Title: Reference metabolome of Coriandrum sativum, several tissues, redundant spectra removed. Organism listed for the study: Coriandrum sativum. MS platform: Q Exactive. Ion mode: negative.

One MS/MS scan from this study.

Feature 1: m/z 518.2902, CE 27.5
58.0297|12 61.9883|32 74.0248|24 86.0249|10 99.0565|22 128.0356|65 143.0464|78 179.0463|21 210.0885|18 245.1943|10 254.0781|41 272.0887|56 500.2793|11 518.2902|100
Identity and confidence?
Formula candidates: C24H44N3O7S-, score 0.19. By mass alone: 143.0464 C5H7N2O3-, 128.0356 C5H6NO3-, 74.0248 C2H4NO2-. Commonly read as 74.0248 (glycinate), though other structures fit.
